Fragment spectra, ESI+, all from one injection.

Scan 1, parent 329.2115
254.2011(100.0)
253.1953(68.3) (C19H25+ loss of C2H4O3)
147.1160(47.8) (C11H15+ loss of C10H14O3)
239.1779(37.5)
145.1020(37.0)
143.0857(21.5) (C11H11+ loss of C10H18O3)
171.1174(21.3) (C13H15+ loss of C8H14O3)
159.1166(20.9) (C12H15+ loss of C9H14O3)
255.2094(20.8)
157.1010(19.4) (C12H13+ loss of C9H16O3)
129.0698(16.1) (C10H9+)
155.0867(15.5)
144.0936(14.2) (C11H12+•)
133.1008(13.6) (C10H13+ loss of C11H16O3)
105.0695(13.4) (C8H9+)
197.1304(12.6)
233.1227(12.1)
158.1057(11.4)
Best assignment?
Ion formula C21H29O3+; adduct and structure open. Class: Steroids and steroid derivatives. Elutes at 3.9 min.

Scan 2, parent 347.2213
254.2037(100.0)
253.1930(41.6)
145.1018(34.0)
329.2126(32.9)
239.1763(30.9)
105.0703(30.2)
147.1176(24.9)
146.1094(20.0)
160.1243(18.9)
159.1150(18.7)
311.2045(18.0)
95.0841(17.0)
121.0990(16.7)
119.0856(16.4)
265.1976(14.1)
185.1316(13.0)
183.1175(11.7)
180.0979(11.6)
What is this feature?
C21H31O4+; most likely C21H30O4 as [M+H]+. No structure assigned. Elutes at 3.9 min.

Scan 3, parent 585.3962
242.1496(100.0) (C11H20N3O3+)
185.1298(41.4)
583.3436(32.7)
201.1233(31.8) (C9H17N2O3+)
355.2321(25.3)
185.1631(22.4)
341.2153(21.5)
120.0803(21.0) (C8H10N+)
327.2379(19.3) (C16H31N4O3+)
157.1316(18.6)
91.0550(16.8) (C7H7+)
211.1439(16.0) (C11H19N2O2+)
175.1142(14.2)
229.1246(14.2)
211.1055(12.8)
180.0750(12.3) (C6H8N6O+•)
380.8735(12.1)
213.1246(11.7)
What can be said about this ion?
Ion formula probably C28H53N6O7+. Elutes at 3.9 min.

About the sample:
Organism or sample type: Mus musculus
Acquired on: impact
Run details: extract: methanol-water (1:1); health: healthy; method: C18 RP-UHPLC, Bruker Maxis Impact, positive ESI; material: caecum tissue
Dataset: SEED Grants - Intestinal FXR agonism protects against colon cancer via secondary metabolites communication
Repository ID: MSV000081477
